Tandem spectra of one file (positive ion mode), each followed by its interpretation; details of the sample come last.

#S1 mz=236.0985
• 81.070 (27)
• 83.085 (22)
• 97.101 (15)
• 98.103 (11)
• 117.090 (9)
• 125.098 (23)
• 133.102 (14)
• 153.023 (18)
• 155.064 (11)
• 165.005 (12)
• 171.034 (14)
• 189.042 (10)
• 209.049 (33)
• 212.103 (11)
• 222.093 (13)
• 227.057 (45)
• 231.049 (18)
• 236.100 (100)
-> By mass alone: 83.085 C6H11+, 81.070 C6H9+. Retention time: 4.2 min.

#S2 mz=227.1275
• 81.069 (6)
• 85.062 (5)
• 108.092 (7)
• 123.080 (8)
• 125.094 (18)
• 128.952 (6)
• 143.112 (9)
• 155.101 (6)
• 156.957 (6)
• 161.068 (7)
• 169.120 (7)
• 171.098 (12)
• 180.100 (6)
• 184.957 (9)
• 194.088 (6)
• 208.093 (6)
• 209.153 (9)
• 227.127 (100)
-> Tentative composition C12H19O4+. A better scan would help confirm this. Retention time: 4.2 min.

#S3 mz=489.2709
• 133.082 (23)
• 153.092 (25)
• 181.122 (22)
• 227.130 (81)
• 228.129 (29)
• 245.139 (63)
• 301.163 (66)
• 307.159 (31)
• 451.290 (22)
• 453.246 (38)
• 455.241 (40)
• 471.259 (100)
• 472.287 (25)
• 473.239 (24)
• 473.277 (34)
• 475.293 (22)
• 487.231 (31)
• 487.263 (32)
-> Tentative composition C24H41O10+. A better scan would help confirm this. Retention time: 4.2 min.

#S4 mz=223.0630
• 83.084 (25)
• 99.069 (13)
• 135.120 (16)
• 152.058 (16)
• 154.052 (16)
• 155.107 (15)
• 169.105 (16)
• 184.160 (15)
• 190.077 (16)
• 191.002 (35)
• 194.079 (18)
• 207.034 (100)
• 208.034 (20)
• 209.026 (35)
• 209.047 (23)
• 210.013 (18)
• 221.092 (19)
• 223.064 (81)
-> Reads as siloxane background ion. A better scan would help confirm this. Retention time: 4.2 min.

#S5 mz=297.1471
• 81.029 (3)
• 107.048 (100) C7H7O+ (loss of C12H14O2)
• 108.051 (12)
• 113.058 (3)
• 121.056 (3)
• 123.082 (4)
• 133.064 (17) C9H9O+ (loss of C10H12O2)
• 149.030 (3)
• 164.110 (3)
• 200.119 (3)
• 201.128 (3)
• 202.101 (3)
• 231.212 (3)
• 249.133 (3)
• 255.131 (2)
• 295.142 (2)
• 295.183 (4)
• 295.252 (3)
-> Likely formula C19H20O3 ([M+H]+, ion C19H21O3+). A better scan would help confirm this. Retention time: 4.2 min.
Possible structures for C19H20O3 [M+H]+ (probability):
16% Platyphyllenone, O=C(C=CCCc1ccc(O)cc1)CCc1ccc(O)cc1
84% something else

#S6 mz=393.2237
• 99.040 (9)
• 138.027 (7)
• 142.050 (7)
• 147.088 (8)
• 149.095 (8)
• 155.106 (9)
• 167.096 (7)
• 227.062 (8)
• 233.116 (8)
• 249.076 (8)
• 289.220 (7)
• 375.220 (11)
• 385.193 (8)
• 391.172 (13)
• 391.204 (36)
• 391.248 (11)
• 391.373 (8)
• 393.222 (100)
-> Tentative composition C20H34NaO6+. Another ion of the same compound would help confirm this. Retention time: 4.2 min.

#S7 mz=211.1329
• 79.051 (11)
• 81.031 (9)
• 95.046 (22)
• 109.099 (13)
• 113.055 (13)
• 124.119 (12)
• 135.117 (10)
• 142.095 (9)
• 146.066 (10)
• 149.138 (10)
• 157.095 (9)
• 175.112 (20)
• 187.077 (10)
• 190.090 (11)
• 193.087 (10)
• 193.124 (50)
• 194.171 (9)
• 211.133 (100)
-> The ion is C12H19O3+. Retention time: 4.3 min.

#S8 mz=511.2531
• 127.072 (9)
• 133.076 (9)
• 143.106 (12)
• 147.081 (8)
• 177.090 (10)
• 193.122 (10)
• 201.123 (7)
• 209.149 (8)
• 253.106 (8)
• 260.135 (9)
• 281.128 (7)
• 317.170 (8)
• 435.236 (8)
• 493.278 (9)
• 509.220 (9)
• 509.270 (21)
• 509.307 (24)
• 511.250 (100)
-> By mass alone: 133.076 C8H9N2+. Retention time: 4.3 min.

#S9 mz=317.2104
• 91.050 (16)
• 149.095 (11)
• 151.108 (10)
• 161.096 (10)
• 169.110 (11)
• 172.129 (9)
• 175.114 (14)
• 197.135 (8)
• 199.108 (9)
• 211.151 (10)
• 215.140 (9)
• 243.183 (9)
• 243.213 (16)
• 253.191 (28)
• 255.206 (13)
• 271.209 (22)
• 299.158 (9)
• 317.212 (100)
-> Tentative composition C20H29O3+. Retention time: 4.3 min.

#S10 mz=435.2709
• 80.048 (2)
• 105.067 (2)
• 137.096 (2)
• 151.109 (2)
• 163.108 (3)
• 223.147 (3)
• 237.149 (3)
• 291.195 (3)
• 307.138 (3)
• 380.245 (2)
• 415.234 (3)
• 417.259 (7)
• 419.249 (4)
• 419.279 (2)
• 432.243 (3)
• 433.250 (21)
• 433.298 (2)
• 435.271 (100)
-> Tentative composition C23H40NaO6+. A better scan would help confirm this. Retention time: 4.3 min.

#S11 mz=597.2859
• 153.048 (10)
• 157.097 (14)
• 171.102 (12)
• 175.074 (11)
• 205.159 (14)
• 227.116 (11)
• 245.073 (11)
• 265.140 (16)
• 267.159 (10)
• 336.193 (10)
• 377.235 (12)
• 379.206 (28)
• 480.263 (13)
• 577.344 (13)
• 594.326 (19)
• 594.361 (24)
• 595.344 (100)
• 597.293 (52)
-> By mass alone: 171.102 C9H15O3+. Retention time: 4.3 min.

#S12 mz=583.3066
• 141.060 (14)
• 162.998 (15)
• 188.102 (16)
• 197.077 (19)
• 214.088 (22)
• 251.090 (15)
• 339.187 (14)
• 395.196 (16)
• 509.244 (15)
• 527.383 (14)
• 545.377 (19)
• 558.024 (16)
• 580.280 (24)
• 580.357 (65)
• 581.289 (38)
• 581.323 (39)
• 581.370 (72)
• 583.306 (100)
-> No confident match or formula. Retention time: 4.4 min.

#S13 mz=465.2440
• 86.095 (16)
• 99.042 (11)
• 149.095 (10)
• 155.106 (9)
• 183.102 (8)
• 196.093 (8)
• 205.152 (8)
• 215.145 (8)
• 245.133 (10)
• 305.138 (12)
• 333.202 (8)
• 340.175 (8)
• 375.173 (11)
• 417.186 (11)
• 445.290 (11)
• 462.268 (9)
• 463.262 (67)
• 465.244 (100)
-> Losses from the precursor: C5H8O4 to 333.202. Retention time: 4.4 min.

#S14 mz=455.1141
• 130.017 (22) C4H5ClN3+
• 135.080 (11) C9H11O+
• 153.088 (8)
• 156.011 (29) C6H6NO2S+
• 282.101 (34) C13H17ClN3O2+ (loss of C6H7NO3S)
• 283.102 (12)
• 284.097 (12) C13H19ClN3S+ (loss of C6H5NO5)
• 285.021 (100) C10H10ClN4O2S+ (loss of C9H14O3)
• 286.022 (15)
• 287.023 (35) C14H9NO4S+•
• 300.113 (11)
• 302.109 (9) C13H21ClN3OS+ (loss of C6H3NO4)
• 326.103 (16) C18H16NO5+ (loss of CH8ClN3S)
• 437.102 (10) C19H22ClN4O4S+ (loss of H2O)
• 452.264 (15)
• 453.204 (9)
• 453.251 (11)
• 455.112 (47) C19H24ClN4O5S+ (precursor)
-> Likely formula C19H23ClN4O5S ([M+H]+, ion C19H24ClN4O5S+). Retention time: 4.4 min.
Possible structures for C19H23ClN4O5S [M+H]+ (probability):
18% O=C(O)CCCCCCCC(=O)Nc1ccc(S(=O)(=O)Nc2ccc(Cl)nn2)cc1 (in silico)
82% something else

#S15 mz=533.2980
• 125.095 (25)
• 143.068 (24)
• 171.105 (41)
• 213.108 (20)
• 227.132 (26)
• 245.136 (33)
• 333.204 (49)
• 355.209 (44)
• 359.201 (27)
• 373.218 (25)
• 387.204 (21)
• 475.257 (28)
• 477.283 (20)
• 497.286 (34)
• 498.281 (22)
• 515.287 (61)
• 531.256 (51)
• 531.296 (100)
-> Losses from the precursor: H2O to 515.287. Retention time: 4.4 min.
